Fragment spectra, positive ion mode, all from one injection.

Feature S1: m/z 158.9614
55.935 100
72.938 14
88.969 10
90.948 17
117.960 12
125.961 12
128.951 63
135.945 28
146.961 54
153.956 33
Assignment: Reads as inorganic or metal-containing ion. RT 529 s.

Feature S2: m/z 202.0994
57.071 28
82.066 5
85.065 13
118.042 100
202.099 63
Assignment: Low-mass fragments fit 85.065 C5H9O+, 82.066 C5H8N+. RT 530 s.

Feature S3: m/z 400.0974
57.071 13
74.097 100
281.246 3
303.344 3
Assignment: Low-mass fragments fit 74.097 C4H12N+, 57.071 C4H9+. RT 531 s.

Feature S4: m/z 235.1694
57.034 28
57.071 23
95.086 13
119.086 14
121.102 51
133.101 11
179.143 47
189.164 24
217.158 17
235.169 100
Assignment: C15H23O2+; most likely C15H22O2 as [M+H]+. No structure assigned. RT 531 s.
Annotated peaks: 57.034 C3H5O+ (loss of C12H18O); 57.071 C4H9+ (loss of C11H14O2); 95.086 C7H11+ (loss of C8H12O2); 119.086 C9H11+ (loss of C6H12O2); 121.102 C9H13+ (loss of C6H10O2); 133.101 C10H13+ (loss of C5H10O2); 179.143 C12H19O+ (loss of C3H4O); 189.164 C14H21+ (loss of CH2O2); 217.158 C15H21O+ (loss of H2O); 235.169 C15H23O2+ precursor

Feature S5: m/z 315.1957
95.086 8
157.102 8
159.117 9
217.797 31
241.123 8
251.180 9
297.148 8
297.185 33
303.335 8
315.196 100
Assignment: C20H27O3+; most likely C20H26O3 as [M+H]+. No structure assigned. RT 532 s.

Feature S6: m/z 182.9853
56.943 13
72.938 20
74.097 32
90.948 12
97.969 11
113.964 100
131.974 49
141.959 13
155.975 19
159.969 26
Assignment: Reads as inorganic or metal-containing ion. RT 534 s.

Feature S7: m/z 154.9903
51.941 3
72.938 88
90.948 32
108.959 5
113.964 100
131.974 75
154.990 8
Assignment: Reads as inorganic or metal-containing ion. RT 534 s.

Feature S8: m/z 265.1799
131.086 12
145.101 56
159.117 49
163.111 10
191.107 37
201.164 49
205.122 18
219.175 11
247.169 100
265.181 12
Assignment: C16H25O3+; most likely C16H24O3 as [M+H]+. No structure assigned. RT 535 s.
Annotated peaks: 131.086 C10H11+ (loss of C6H14O3); 145.101 C11H13+ (loss of C5H12O3); 159.117 C12H15+ (loss of C4H10O3); 163.111 C11H15O+ (loss of C5H10O2); 191.107 C12H15O2+ (loss of C4H10O); 201.164 C15H21+ (loss of CH2O2 + H2O); 219.175 C15H23O+ (loss of CH2O2); 247.169 C16H23O2+ (loss of H2O); 265.181 C16H25O3+ precursor

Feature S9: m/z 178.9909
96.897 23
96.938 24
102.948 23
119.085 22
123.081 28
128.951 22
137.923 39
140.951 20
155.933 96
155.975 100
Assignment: Reads as inorganic or metal-containing ion. RT 537 s.

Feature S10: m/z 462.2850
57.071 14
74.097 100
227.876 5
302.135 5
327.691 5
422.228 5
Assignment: Ion formula probably C26H40NO6+. A better scan would help confirm this. RT 537 s.
Annotated peaks: 57.071 C4H9+; 74.097 C4H12N+

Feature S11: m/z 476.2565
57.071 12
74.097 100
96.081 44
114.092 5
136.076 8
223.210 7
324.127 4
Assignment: Low-mass fragments fit 136.076 C8H10NO+, 96.081 C6H10N+, 74.097 C4H12N+, 57.071 C4H9+. RT 538 s.

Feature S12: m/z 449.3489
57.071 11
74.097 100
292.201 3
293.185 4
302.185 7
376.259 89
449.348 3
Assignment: Formula candidates: C25H45N4O3+ 0.38. Low-mass fragments fit 74.097 C4H12N+. RT 538 s.

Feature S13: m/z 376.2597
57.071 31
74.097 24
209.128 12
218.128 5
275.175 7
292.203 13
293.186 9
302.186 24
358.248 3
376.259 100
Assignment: [M+H]+ of C21H33N3O3, probably CC(C)(C)C(=O)Nc1cc(NC(=O)C(C)(C)C)cc(NC(=O)C(C)(C)C)c1. Likely class: Benzene and substituted derivatives. RT 538 s.
Annotated peaks: 57.071 C4H9+ (piece *C(C)(C)C); 74.097 C4H12N+; 209.128 C11H17N2O2+ (loss of C10H17NO); 218.128 C12H16N3O+ (loss of C9H18O2); 292.203 C16H26N3O2+ (piece *Nc1cc(NC(=O)C(C)(C)C)cc(NC(=O)C(C)(C)C)c1); 293.186 C16H25N2O3+ (loss of C5H9N); 376.259 C21H34N3O3+ precursor
Ranked candidates for C21H33N3O3 [M+H]+: CC(C)(C)C(=O)Nc1cc(NC(=O)C(C)(C)C)cc(NC(=O)C(C)(C)C)c1 (72%); not listed (28%)

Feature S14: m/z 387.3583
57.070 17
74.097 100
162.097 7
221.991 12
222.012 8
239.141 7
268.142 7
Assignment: Ion formula probably C22H47N2O3+. RT 541 s.
Annotated peaks: 57.070 C4H9+; 74.097 C4H12N+
Ranked candidates for C22H43NO3 [M+NH4]+: 18-(2-methylpropylamino)-18-oxooctadecanoic acid, CC(C)CNC(=O)CCCCCCCCCCCCCCCCC(=O)O (in silico) (8%); 18-(butylamino)-18-oxooctadecanoic acid, CCCCNC(=O)CCCCCCCCCCCCCCCCC(=O)O (5%); not listed (87%)

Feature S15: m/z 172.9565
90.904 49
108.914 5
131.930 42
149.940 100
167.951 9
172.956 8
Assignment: Reads as inorganic or metal-containing ion. RT 543 s.

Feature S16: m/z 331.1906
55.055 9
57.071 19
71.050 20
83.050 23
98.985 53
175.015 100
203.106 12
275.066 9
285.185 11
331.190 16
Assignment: Ion formula probably C20H27O4+. Much of the strong signal is not assigned to this ion. RT 543 s.

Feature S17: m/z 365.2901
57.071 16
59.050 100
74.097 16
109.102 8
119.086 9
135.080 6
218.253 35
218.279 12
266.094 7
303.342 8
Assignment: C19H41O6+; most likely C19H40O6 as [M+H]+. No structure assigned. RT 544 s.
Annotated peaks: 57.071 C4H9+; 59.050 C3H7O+; 109.102 C8H13+; 119.086 C9H11+; 135.080 C9H11O+
Ranked candidates for C19H40O6 [M+H]+: 5,8,11,14-tetramethyl-4,7,10,13,16-pentaoxaicosan-2-ol, CCCCOCC(C)OCC(C)OCC(C)OCC(C)OCC(C)O (18%); CCCCOC(C)COC(C)COC(C)COC(C)COC(C)CO (8%); not listed (74%)

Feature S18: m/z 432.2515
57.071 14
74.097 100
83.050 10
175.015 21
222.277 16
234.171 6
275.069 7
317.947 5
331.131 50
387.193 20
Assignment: Formula candidates: C21H39NO6P+ 0.33. Low-mass fragments fit 83.050 C5H7O+, 74.097 C4H12N+, 57.071 C4H9+. RT 545 s.

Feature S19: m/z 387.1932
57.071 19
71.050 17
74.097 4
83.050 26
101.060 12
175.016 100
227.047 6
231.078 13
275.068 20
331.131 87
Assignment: Ion formula probably C21H27N2O5+. RT 545 s.
Annotated peaks: 57.071 C4H9+; 71.050 C4H7O+; 74.097 C4H12N+; 83.050 C5H7O+; 101.060 C5H9O2+; 275.068 C13H11N2O5+ (loss of C8H16); 331.131 C17H19N2O5+ (loss of C4H8)

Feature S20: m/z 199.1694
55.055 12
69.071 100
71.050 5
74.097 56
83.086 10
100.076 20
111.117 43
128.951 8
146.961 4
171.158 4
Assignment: The ion is C12H23O2+. A better scan would help confirm this. RT 546 s.
Annotated peaks: 55.055 C4H7+ (loss of C8H16O2); 69.071 C5H9+ (loss of C7H14O2); 71.050 C4H7O+ (loss of C8H16O); 83.086 C6H11+ (loss of C6H12O2); 111.117 C8H15+ (loss of C4H8O2)
Ranked candidates: CC(C)C(=O)OCC(C)(C)C(O)C(C)C as [M+H-H2O]+ (11%); [(E)-6-methylhept-4-enyl] 2-methylpropanoate, CC(C)C=CCCCOC(=O)C(C)C as [M+H]+ (3%); not listed (86%)

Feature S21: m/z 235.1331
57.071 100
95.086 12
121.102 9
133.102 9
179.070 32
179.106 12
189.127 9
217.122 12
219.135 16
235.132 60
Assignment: C14H19O3+; most likely C14H18O3 as [M+H]+. No structure assigned. RT 547 s.
Annotated peaks: 57.071 C4H9+ (loss of C10H10O3); 95.086 C7H11+ (loss of C7H8O3); 121.102 C9H13+ (loss of C5H6O3); 133.102 C10H13+ (loss of C4H6O3); 179.070 C10H11O3+ (loss of C4H8); 179.106 C11H15O2+ (loss of C3H4O); 189.127 C13H17O+ (loss of CH2O2); 235.132 C14H19O3+ precursor

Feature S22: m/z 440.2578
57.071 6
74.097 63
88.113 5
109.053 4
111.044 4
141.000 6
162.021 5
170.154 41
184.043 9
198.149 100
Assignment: Low-mass fragments fit 170.154 C10H20NO+, 74.097 C4H12N+. RT 548 s.

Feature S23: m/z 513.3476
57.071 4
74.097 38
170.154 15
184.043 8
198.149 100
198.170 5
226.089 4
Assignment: Low-mass fragments fit 170.154 C10H20NO+, 74.097 C4H12N+. RT 548 s.

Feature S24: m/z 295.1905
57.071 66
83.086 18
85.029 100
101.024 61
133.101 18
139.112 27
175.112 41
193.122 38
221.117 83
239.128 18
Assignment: C17H27O4+; most likely C17H26O4 as [M+H]+. No structure assigned. RT 549 s.
Annotated peaks: 57.071 C4H9+; 83.086 C6H11+; 85.029 C4H5O2+; 101.024 C4H5O3+ (loss of C13H22O); 133.101 C10H13+ (loss of C7H14O4); 139.112 C9H15O+ (loss of C8H12O3); 175.112 C12H15O+ (loss of C5H12O3); 193.122 C12H17O2+ (loss of C5H10O2); 221.117 C13H17O3+ (loss of C4H10O); 239.128 C13H19O4+ (loss of C4H8)

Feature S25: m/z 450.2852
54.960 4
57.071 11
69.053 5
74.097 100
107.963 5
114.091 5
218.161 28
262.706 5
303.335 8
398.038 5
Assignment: Ion formula probably C25H40NO6+. A better scan would help confirm this. RT 549 s.
Annotated peaks: 57.071 C4H9+; 74.097 C4H12N+

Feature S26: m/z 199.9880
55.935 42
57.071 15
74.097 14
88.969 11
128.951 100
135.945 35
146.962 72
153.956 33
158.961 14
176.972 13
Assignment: Reads as inorganic or metal-containing ion. RT 550 s.

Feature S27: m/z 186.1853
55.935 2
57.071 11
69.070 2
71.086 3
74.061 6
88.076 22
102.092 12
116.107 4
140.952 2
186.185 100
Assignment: [M+H]+ of C11H23NO; probably undecanamide, CCCCCCCCCCC(N)=O or a near isomer. RT 551 s.
Annotated peaks: 57.071 C4H9+ (loss of C7H15NO); 69.070 C5H9+ (loss of C6H15NO); 71.086 C5H11+ (loss of C6H13NO); 74.061 C3H8NO+ (loss of C8H16); 88.076 C4H10NO+ (loss of C7H14); 102.092 C5H12NO+ (loss of C6H12); 116.107 C6H14NO+ (loss of C5H10); 186.185 C11H24NO+ precursor
Ranked candidates for C11H23NO [M+H]+: undecanamide, CCCCCCCCCCC(N)=O (72%); not listed (28%)

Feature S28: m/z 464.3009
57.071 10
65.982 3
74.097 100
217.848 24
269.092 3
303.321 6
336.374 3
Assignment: The ion is C26H42NO6+. A better scan would help confirm this. RT 552 s.
Annotated peaks: 57.071 C4H9+

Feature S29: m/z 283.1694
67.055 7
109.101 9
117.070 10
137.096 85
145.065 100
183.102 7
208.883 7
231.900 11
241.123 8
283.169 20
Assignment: C19H23O2+; most likely C19H22O2 as [M+H]+. No structure assigned. RT 553 s.
Annotated peaks: 67.055 C5H7+; 109.101 C8H13+ (loss of C11H10O2); 117.070 C9H9+ (loss of C10H14O2); 137.096 C9H13O+ (loss of C10H10O); 145.065 C10H9O+ (loss of C9H14O); 241.123 C16H17O2+ (loss of C3H6); 283.169 C19H23O2+ precursor

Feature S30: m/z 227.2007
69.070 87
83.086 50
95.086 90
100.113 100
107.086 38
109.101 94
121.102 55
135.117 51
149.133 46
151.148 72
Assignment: C14H27O2+; most likely C14H26O2 as [M+H]+. No structure assigned. RT 554 s.
Annotated peaks: 69.070 C5H9+ (loss of C9H18O2); 83.086 C6H11+ (loss of C8H16O2); 95.086 C7H11+ (loss of C7H16O2); 107.086 C8H11+ (loss of C6H16O2); 109.101 C8H13+ (loss of C6H14O2); 121.102 C9H13+ (loss of C5H14O2); 149.133 C11H17+ (loss of C3H10O2); 151.148 C11H19+ (loss of C3H8O2)

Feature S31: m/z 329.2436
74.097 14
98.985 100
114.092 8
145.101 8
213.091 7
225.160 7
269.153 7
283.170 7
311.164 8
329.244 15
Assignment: The ion is C17H33N2O4+. A better scan would help confirm this. Much of the strong signal is not assigned to this ion. RT 554 s.

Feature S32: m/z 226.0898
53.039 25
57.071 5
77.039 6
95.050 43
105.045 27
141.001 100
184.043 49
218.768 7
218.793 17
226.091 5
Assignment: C11H16NO2S+; most likely C11H15NO2S as [M+H]+. No structure assigned. Likely class: Benzene and substituted derivatives. RT 557 s.
Annotated peaks: 53.039 C4H5+ (loss of C7H11NO2S); 57.071 C4H9+ (loss of C7H7NO2S); 77.039 C6H5+ (loss of C5H11NO2S); 95.050 C6H7O+ (loss of C5H9NOS); 141.001 C6H5O2S+ (loss of C5H11N); 184.043 C8H10NO2S+ (loss of C3H6); 226.091 C11H16NO2S+ precursor
Ranked candidates for C11H15NO2S [M+H]+: N-pent-4-en-2-ylbenzenesulfonamide, C=CCC(C)NS(=O)(=O)c1ccccc1 (19%); not listed (81%)

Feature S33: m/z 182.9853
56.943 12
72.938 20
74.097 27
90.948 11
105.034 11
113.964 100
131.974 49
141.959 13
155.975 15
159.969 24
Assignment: Reads as inorganic or metal-containing ion. RT 558 s.

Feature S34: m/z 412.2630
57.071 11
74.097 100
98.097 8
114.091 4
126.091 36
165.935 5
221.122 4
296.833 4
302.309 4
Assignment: Formula candidates: C21H38N3O3S+ 0.55; C29H34NO+ 0.45. Top candidate: [M+H]+ of C21H37N3O3S. Assuming C21H38N3O3S+: peaks explained: 126.091 C7H12NO+, 114.091 C6H12NO+, 98.097 C6H12N+, 74.097 C4H12N+, 57.071 C4H9+. RT 559 s.

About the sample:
Source given for the study: environmental samples
Mass spectrometer: Q Exactive
Method: LC-MS/MS positive mode, Q Exactive
Material: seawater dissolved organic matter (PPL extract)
Setting: shipboard incubation experiment
Dataset: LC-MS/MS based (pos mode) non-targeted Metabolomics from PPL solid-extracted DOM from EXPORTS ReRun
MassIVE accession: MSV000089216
